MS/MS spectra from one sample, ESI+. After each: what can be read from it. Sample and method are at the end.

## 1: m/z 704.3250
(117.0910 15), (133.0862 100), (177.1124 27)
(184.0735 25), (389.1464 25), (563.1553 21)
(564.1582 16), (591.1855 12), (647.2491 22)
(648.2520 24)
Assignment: Small ions: 133.0862 C6H13O3+. tR 9.9 min.

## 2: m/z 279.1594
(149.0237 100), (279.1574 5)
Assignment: [M+H]+ of C16H22O4; a weak lead is Dibutyl phthalate, CCCCOC(=O)c1ccccc1C(=O)OCCCC or something close to it. Class: Benzene and substituted derivatives. Confidence 0.52. tR 10.1 min.
Candidates for C16H22O4 [M+H]+, with the chance of each: Dibutyl phthalate, CCCCOC(=O)c1ccccc1C(=O)OCCCC 52% | Diisobutyl phthalate, CC(C)COC(=O)c1ccccc1C(=O)OCC(C)C 7% | MEHP, CCCCC(CC)COC(=O)c1ccccc1C(=O)O 5% | other 36%
Peak assignments: 149.0237: C8H5O3+ | 279.1574: C16H23O4+ (precursor)

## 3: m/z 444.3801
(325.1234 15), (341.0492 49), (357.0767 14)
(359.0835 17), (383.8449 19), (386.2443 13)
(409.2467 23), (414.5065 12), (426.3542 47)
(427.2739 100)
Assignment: Likely siloxane background ion. This scan alone may not settle the call. Confidence 0.93. tR 10.2 min.

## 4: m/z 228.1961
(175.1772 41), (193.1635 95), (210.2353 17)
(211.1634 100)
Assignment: Best ion formula, uncertain: C13H26NO2+. Some main peaks are unassigned, so the spectrum may be mixed. tR 10.2 min.

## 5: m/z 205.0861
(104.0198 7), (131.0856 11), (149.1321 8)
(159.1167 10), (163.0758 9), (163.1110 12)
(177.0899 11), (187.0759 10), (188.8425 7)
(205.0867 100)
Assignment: Best ion formula, uncertain: C12H13O3+. tR 10.3 min.

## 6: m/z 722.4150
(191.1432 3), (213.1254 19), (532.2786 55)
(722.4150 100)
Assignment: [M+Na]+ of C42H57N3O6; best candidate, uncertain: Antioxidant TH-1790, Cc1cc(C(C)(C)C)c(O)c(C)c1Cn1c(=O)n(Cc2c(C)cc(C(C)(C)C)c(O)c2C)c(=O)n(Cc2c(C)cc(C(C)(C)C)c(O)c2C)c1=O. Class: Benzene and substituted derivatives. Confidence 0.57. tR 10.7 min.
Candidates for C42H57N3O6 [M+Na]+, with the chance of each: Antioxidant TH-1790, Cc1cc(C(C)(C)C)c(O)c(C)c1Cn1c(=O)n(Cc2c(C)cc(C(C)(C)C)c(O)c2C)c(=O)n(Cc2c(C)cc(C(C)(C)C)c(O)c2C)c1=O 57% | CCc1cc(Cn2c(=O)n(Cc3cc(CC)c(O)c(C(C)(C)C)c3)c(=O)n(Cc3cc(CC)c(O)c(C(C)(C)C)c3)c2=O)cc(C(C)(C)C)c1O 4% | CC(C)c1cc(Cn2c(=O)n(Cc3cc(C(C)C)c(O)c(C(C)C)c3)c(=O)n(Cc3cc(C(C)C)c(O)c(C(C)C)c3)c2=O)cc(C(C)C)c1O 4% | other 35%
Peak assignments: 191.1432: C13H19O+ | 213.1254: C13H18NaO+ | 532.2786: C29H39N3NaO5+ | 722.4150: C42H57N3NaO6+ (precursor)

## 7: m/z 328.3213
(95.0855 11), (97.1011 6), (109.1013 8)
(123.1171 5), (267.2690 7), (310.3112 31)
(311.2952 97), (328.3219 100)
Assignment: Likely NAE 18:0, CCCCCCCCCCCCCCCCCC(=O)NCCO or a close isomer (C20H41NO2, [M+H]+). Class: Organonitrogen compounds. Confidence 0.70. tR 10.7 min.
Candidates for C20H41NO2 [M+H]+, with the chance of each: NAE 18:0, CCCCCCCCCCCCCCCCCC(=O)NCCO 70% | other 30%
Peak assignments: 95.0855: C7H11+ | 97.1011: C7H13+ | 109.1013: C8H13+ | 123.1171: C9H15+ | 267.2690: C18H35O+ (loss of C2H7NO) | 310.3112: C20H40NO+ (loss of H2O) | 311.2952: C20H39O2+ (loss of NH3) | 328.3219: C20H42NO2+ (precursor)

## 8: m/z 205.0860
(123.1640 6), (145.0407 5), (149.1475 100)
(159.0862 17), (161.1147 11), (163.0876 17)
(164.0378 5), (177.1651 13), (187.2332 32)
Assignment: Best ion formula, uncertain: C12H13O3+. This scan alone may not settle the call. Some main peaks are unassigned, so the spectrum may be mixed. tR 10.9 min.

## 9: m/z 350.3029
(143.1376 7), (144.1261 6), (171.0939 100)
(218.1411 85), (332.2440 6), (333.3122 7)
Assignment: Composition C20H41NNaO2+; not identified further. Another ion of the same compound would help confirm this. Some main peaks are unassigned, so the spectrum may be mixed. tR 11.0 min.

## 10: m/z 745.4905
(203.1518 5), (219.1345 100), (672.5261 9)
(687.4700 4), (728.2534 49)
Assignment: Best ion formula, uncertain: C44H65N4O6+. Another ion of the same compound would help confirm this. Confidence 0.65. tR 11.1 min.
Peak assignments: 219.1345: C9H19N2O4+

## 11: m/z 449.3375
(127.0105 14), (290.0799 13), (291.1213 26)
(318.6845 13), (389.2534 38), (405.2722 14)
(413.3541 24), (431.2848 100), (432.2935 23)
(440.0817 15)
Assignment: Best ion formula, uncertain: C26H45N2O4+. This scan alone may not settle the call. tR 11.2 min.

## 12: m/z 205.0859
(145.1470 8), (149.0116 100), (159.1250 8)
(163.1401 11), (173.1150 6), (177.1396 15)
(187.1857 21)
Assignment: Best ion formula, uncertain: C12H13O3+. This scan alone may not settle the call. Some main peaks are unassigned, so the spectrum may be mixed. tR 11.2 min.

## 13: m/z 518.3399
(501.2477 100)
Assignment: Best ion formula, uncertain: C30H49NO4P+. Another ion of the same compound would help confirm this. Some main peaks are unassigned, so the spectrum may be mixed. tR 11.5 min.

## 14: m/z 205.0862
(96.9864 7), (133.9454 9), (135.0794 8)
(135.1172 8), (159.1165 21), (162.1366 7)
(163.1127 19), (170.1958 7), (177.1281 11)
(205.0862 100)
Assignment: Best ion formula, uncertain: C12H13O3+. This scan alone may not settle the call. tR 11.6 min.

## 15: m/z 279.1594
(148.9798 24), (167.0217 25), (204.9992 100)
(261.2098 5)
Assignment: Composition C16H23O4+; not identified further. This scan alone may not settle the call. Some main peaks are unassigned, so the spectrum may be mixed. tR 11.6 min.

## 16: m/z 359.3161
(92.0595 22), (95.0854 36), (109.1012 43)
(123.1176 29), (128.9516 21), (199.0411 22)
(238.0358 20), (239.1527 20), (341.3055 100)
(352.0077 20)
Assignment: A weak lead: MG 18:0, C21H42O4, [M+H]+. tR 11.6 min.

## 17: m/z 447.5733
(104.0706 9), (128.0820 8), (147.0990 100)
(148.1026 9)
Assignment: Small ions: 128.0820 C5H10N3O+, 104.0706 C4H10NO2+. tR 11.7 min.

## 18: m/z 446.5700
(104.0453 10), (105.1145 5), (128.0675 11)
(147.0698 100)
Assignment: Likely siloxane background ion. This scan alone may not settle the call. Confidence 0.93. tR 11.7 min.

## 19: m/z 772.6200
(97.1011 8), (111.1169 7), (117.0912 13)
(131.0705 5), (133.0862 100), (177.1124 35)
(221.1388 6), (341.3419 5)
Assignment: [M+NH4]+ of C40H82O12; a weak lead is CCCCCCCCCCCCCCCCCCOCCOCCOCCOCCOCCOCCOCCOCCOCCOCCOCCO or something close to it. Class: Organooxygen compounds. Confidence 0.58. tR 11.7 min.
Candidates for C40H82O12 [M+NH4]+, with the chance of each: CCCCCCCCCCCCCCCCCCOCCOCCOCCOCCOCCOCCOCCOCCOCCOCCOCCO 58% | other 42%
Peak assignments: 97.1011: C7H13+ | 111.1169: C8H15+ | 117.0912: C6H13O2+ | 131.0705: C6H11O3+ | 133.0862: C6H13O3+ | 177.1124: C8H17O4+ | 221.1388: C10H21O5+ | 341.3419: C22H45O2+

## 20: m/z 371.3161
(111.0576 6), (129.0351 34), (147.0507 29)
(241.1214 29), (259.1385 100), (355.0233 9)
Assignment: Composition C22H43O4+; not identified further. This scan alone may not settle the call. Some main peaks are unassigned, so the spectrum may be mixed. tR 11.9 min.

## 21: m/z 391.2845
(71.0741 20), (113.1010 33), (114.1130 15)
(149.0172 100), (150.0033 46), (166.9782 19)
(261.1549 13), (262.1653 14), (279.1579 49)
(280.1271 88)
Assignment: Best ion formula, uncertain: C24H39O4+. This scan alone may not settle the call. Some main peaks are unassigned, so the spectrum may be mixed. tR 12.0 min.

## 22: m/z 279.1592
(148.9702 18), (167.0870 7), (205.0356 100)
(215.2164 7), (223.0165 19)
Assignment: Best ion formula, uncertain: C16H23O4+. This scan alone may not settle the call. Some main peaks are unassigned, so the spectrum may be mixed. tR 12.1 min.

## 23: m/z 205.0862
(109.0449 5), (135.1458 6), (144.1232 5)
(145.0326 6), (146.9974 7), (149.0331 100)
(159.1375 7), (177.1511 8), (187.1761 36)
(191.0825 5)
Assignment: Best ion formula, uncertain: C12H13O3+. This scan alone may not settle the call. Some main peaks are unassigned, so the spectrum may be mixed. tR 12.2 min.

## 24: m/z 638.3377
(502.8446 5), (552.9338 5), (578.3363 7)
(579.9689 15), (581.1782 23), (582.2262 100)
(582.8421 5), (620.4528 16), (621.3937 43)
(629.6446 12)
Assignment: Best ion formula, uncertain: C33H54NO7P2+. Another ion of the same compound would help confirm this. Some main peaks are unassigned, so the spectrum may be mixed. tR 12.3 min.

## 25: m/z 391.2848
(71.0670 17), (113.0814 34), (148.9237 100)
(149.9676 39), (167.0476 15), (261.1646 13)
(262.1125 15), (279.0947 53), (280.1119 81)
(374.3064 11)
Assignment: Best ion formula, uncertain: C24H39O4+. This scan alone may not settle the call. Some main peaks are unassigned, so the spectrum may be mixed. tR 12.4 min.

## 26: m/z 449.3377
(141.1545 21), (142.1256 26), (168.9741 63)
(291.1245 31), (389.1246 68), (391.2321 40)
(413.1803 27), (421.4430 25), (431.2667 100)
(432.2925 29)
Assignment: Best ion formula, uncertain: C26H45N2O4+. This scan alone may not settle the call. Some main peaks are unassigned, so the spectrum may be mixed. tR 12.5 min.

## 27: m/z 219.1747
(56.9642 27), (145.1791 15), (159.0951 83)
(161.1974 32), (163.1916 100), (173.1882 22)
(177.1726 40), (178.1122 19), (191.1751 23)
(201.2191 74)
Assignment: Best ion formula, uncertain: C15H23O+. This scan alone may not settle the call. Some main peaks are unassigned, so the spectrum may be mixed. tR 12.5 min.

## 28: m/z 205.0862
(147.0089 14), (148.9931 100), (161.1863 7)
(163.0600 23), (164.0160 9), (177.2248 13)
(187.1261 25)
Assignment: Composition C12H13O3+; not identified further. This scan alone may not settle the call. Some main peaks are unassigned, so the spectrum may be mixed. tR 12.7 min.

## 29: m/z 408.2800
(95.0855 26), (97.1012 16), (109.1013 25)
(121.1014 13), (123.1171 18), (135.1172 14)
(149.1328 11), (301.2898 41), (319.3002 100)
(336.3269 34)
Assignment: Small ions: 149.1328 C11H17+, 135.1172 C10H15+, 123.1171 C9H15+, 121.1014 C9H13+, 109.1013 C8H13+, 97.1012 C7H13+, 95.0855 C7H11+. tR 12.8 min.

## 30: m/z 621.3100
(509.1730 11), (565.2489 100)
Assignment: Likely formula C33H50O7P2 ([M+H]+, ion C33H51O7P2+). This scan alone may not settle the call. Confidence 0.85. tR 12.9 min.
Candidates for C33H50O7P2 [M+H]+, with the chance of each: CC(C)(C)c1ccc(OP2OCC3(CO2)COP(=O)(Oc2ccc(C(C)(C)C)cc2C(C)(C)C)OC3)c(C(C)(C)C)c1 29% | CC(C)(C)c1ccc(OP2(=O)OCC3(CO2)COP(=O)(c2ccc(C(C)(C)C)cc2C(C)(C)C)OC3)c(C(C)(C)C)c1 (in silico) 3% | other 68%
Peak assignments: 565.2489: C29H43O7P2+ (loss of C4H8)

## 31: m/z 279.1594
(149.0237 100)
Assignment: Likely formula C16H22O4 ([M+H]+, ion C16H23O4+). Class: Benzene and substituted derivatives. Confidence 0.78. tR 13.0 min.
Candidates for C16H22O4 [M+H]+, with the chance of each: Dibutyl phthalate, CCCCOC(=O)c1ccccc1C(=O)OCCCC 30% | Octyl hydrogen phthalate, CCCCCCCCOC(=O)c1ccccc1C(=O)O 6% | Diisobutyl phthalate, CC(C)COC(=O)c1ccccc1C(=O)OCC(C)C 6% | other 58%
Peak assignments: 149.0237: C8H5O3+

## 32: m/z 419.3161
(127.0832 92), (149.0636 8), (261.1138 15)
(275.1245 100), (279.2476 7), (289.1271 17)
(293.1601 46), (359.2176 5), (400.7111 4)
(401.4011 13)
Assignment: Best ion formula, uncertain: C26H43O4+. This scan alone may not settle the call. Some main peaks are unassigned, so the spectrum may be mixed. tR 13.0 min.

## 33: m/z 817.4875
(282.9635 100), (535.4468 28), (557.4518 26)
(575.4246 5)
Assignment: Likely formula C40H75O13P ([M+Na]+, ion C40H75NaO13P+). Class: Glycerophospholipids. This scan alone may not settle the call. Confidence 0.89. tR 13.6 min.

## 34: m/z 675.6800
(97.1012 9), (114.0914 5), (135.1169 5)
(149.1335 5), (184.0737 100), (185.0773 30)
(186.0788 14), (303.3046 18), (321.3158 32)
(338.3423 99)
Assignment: The ion at 338.3423 would be the monomer if this is a proton-bound dimer. Small ions: 149.1335 C11H17+, 135.1169 C10H15+, 97.1012 C7H13+. tR 13.8 min.

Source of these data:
Species: Homo sapiens
MS platform: LTQ Velos ETD
Clinical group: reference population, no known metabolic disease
Material: cerebrospinal fluid
Method: LC-MS/MS lipidomics, positive mode
Data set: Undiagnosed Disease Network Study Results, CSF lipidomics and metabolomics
